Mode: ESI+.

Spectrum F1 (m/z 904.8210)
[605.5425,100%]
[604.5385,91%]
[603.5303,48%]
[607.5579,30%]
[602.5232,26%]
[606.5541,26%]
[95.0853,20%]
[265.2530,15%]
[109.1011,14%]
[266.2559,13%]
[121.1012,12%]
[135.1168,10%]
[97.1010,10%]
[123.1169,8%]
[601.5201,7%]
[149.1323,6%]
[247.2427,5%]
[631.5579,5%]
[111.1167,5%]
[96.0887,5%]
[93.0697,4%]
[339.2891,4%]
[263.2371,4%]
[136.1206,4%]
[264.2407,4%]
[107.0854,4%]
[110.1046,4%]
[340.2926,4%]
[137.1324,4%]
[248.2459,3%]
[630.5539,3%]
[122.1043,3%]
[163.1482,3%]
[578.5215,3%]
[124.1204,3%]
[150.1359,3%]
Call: Composition C57H108NO6+; not identified further. What was isolated is the M+2 isotope of that ion. Retention time: 1683 s.

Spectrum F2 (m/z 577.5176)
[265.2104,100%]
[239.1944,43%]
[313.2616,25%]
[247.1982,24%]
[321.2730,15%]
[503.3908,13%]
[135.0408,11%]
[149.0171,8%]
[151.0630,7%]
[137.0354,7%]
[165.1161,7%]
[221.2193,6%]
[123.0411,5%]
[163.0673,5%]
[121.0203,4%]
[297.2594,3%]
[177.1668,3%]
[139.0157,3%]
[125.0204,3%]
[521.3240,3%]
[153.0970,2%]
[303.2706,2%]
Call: Best ion formula, uncertain: C37H69O4+. This scan alone may not settle the call. Much of the strong signal is not assigned to this ion. Retention time: 1683 s.

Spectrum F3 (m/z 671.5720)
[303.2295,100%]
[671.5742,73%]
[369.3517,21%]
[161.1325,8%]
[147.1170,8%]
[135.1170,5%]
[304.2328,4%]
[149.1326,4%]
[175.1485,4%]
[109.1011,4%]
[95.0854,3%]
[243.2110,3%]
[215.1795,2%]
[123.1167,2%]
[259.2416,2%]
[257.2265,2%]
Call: A weak lead: CE 18:2, C45H76O2, [M+Na]+. Estimated probability 0.57. Retention time: 1692 s.
Peak formulas, by exact mass: 135.1170 C10H15+; 147.1170 C11H15+; 149.1326 C11H17+; 161.1325 C12H17+; 175.1485 C13H19+; 303.2295 C18H32NaO2+; 369.3517 C27H45+; 671.5742 precursor

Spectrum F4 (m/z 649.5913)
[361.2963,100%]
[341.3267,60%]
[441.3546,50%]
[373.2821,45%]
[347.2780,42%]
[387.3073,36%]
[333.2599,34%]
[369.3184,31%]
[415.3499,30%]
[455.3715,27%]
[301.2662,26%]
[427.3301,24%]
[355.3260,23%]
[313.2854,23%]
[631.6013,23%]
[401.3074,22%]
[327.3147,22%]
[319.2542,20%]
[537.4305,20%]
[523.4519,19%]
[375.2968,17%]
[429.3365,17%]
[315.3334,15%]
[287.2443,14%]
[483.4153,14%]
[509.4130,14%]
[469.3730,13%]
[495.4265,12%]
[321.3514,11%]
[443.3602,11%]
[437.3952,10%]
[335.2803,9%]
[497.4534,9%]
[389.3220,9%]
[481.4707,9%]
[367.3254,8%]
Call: Best ion formula, uncertain: C45H77O2+. This scan alone may not settle the call. Much of the strong signal is not assigned to this ion. Retention time: 1695 s.

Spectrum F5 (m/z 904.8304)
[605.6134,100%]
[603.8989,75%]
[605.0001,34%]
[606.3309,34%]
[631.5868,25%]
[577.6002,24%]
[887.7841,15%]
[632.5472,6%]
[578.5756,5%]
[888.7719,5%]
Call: Best ion formula, uncertain: C57H110NO6+. Much of the strong signal is not assigned to this ion. Retention time: 1699 s.

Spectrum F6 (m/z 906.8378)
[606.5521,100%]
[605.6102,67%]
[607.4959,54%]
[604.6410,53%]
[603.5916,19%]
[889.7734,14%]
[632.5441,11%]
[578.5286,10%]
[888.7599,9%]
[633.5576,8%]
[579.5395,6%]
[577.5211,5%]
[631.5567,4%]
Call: Best ion formula, uncertain: C57H110NO6+. What was isolated is the M+2 isotope of that ion. Estimated probability 0.62. Retention time: 1701 s.

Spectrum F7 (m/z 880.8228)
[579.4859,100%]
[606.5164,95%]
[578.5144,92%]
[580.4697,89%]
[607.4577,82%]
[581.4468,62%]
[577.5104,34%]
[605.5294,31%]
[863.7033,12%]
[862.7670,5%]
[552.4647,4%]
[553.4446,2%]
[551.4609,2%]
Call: Best ion formula, uncertain: C55H108NO6+. What was isolated is the M+2 isotope of that ion. Retention time: 1701 s.

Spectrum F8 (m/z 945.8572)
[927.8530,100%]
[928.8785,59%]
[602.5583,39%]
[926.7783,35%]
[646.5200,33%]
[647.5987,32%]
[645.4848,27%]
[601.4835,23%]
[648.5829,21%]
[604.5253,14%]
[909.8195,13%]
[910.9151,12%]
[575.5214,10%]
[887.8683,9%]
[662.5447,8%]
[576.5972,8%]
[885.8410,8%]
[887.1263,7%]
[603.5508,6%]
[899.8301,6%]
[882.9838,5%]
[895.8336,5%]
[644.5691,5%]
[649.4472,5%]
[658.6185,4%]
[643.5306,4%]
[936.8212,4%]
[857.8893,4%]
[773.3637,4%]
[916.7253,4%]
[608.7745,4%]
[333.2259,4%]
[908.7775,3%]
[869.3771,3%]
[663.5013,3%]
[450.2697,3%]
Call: Best ion formula, uncertain: C59H113N2O6+. Another ion of the same compound would help confirm this. Retention time: 1703 s.

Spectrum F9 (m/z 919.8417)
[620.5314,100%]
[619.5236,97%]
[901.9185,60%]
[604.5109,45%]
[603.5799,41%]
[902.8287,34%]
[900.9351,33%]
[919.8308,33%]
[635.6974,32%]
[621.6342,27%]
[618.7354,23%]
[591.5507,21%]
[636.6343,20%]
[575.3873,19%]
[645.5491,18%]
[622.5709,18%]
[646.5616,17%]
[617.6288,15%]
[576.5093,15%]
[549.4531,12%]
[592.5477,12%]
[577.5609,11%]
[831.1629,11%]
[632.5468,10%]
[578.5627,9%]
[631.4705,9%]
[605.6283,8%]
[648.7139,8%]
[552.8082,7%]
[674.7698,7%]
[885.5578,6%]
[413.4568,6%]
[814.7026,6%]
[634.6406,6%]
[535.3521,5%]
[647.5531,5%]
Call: Best ion formula, uncertain: C57H111N2O6+. Another ion of the same compound would help confirm this. Retention time: 1704 s.

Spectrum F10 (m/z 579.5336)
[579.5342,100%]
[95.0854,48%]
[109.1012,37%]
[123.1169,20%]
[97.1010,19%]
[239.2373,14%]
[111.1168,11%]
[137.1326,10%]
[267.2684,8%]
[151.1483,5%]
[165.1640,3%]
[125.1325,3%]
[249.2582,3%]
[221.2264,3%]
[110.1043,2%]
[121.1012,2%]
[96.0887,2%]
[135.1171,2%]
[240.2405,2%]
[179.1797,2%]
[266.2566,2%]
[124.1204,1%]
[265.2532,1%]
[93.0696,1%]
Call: Best ion formula, uncertain: C37H71O4+. Retention time: 1706 s.
Peak formulas, by exact mass: 95.0854 C7H11+; 97.1010 C7H13+; 109.1012 C8H13+; 111.1168 C8H15+; 121.1012 C9H13+; 123.1169 C9H15+; 125.1325 C9H17+; 137.1326 C10H17+; 151.1483 C11H19+; 165.1640 C12H21+; 221.2264 C16H29+; 239.2373 C16H31O+; 249.2582 C18H33+; 267.2684 C18H35O+; 579.5342 precursor

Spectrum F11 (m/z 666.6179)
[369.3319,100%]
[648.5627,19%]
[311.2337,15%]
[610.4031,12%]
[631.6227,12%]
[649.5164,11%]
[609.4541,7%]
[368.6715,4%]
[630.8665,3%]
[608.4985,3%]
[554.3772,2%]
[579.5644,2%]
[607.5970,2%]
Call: Best ion formula, uncertain: C45H80NO2+. This scan alone may not settle the call. Much of the strong signal is not assigned to this ion. Retention time: 1716 s.

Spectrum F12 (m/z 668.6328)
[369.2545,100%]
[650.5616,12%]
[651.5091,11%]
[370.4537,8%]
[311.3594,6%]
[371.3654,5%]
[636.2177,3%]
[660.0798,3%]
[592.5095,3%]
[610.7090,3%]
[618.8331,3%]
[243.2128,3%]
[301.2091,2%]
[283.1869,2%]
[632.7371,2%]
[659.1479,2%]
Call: Best ion formula, uncertain: C45H82NO2+. This scan alone may not settle the call. Much of the strong signal is not assigned to this ion. Retention time: 1719 s.

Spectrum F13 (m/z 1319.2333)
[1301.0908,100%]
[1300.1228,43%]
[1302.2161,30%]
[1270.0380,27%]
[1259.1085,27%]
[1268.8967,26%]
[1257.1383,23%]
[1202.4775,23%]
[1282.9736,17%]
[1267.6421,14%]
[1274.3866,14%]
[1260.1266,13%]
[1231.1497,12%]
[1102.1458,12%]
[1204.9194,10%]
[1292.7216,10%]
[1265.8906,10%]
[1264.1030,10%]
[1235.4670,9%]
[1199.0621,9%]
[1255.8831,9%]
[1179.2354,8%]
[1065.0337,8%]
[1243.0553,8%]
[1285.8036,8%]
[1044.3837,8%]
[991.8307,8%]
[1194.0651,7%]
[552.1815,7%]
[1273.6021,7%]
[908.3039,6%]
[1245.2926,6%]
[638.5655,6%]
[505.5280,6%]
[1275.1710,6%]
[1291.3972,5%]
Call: Composition C90H160NO4+; not identified further. Another ion of the same compound would help confirm this. Retention time: 1721 s.

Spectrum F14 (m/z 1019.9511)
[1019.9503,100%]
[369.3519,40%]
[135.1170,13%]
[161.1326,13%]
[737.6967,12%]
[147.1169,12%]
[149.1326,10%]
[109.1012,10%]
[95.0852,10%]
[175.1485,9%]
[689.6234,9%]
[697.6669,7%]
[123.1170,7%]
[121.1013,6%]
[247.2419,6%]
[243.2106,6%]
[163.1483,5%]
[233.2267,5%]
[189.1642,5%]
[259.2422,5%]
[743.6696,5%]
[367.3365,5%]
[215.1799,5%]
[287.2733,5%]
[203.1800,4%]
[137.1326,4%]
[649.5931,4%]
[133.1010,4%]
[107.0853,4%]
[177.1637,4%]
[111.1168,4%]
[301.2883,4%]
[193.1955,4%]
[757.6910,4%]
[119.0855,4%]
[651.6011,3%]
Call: C72H123O2+; most likely C72H122O2 as [M+H]+. No structure assigned. This scan alone may not settle the call. Estimated probability 0.71. Retention time: 1724 s.
Peak formulas, by exact mass: 95.0852 C7H11+; 107.0853 C8H11+; 109.1012 C8H13+; 111.1168 C8H15+; 119.0855 C9H11+; 121.1013 C9H13+; 123.1170 C9H15+; 133.1010 C10H13+; 135.1170 C10H15+; 137.1326 C10H17+; 147.1169 C11H15+; 149.1326 C11H17+; 161.1326 C12H17+; 163.1483 C12H19+; 175.1485 C13H19+; 177.1637 C13H21+; 189.1642 C14H21+; 193.1955 C14H25+; 203.1800 C15H23+; 215.1799 C16H23+; 233.2267 C17H29+; 243.2106 C18H27+; 247.2419 C18H31+; 259.2422 C19H31+; 287.2733 C21H35+; 301.2883 C22H37+; 367.3365 C27H43+; 369.3519 C27H45+; 649.5931 C45H77O2+; 689.6234 C48H81O2+; 697.6669 C51H85+; 737.6967 C54H89+; 743.6696 C52H87O2+; 1019.9503 precursor
Candidates for C72H122O2 [M+H]+, with the chance of each: 0.25 CC(C)CCCC(C)C1CCC2C3CC=C4CC(CCCCCCCCC=CCCCCCCCC(=O)OC5CCC6(C)C(=CCC7C6CCC6(C)C(C(C)CCCC(C)C)CCC76)C5)CCC4(C)C3CCC12C; 0.75 none of these

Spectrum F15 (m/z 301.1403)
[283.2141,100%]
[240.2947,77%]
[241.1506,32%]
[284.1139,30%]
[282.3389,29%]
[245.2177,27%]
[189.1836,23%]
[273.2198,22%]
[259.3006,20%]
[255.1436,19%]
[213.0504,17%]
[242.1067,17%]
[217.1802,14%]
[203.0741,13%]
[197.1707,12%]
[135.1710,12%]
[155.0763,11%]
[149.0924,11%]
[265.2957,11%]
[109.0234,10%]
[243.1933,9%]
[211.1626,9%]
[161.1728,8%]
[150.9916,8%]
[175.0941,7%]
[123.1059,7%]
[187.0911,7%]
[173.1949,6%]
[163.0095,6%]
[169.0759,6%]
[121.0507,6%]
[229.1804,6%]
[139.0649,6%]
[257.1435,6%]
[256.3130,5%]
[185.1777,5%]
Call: Best ion formula, uncertain: C16H22NaO4+. This scan alone may not settle the call. Much of the strong signal is not assigned to this ion. Retention time: 1740 s.

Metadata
Instrument: LTQ Velos ETD
Method: LC-MS/MS lipidomics positive mode
Run type: pooled QC
Study: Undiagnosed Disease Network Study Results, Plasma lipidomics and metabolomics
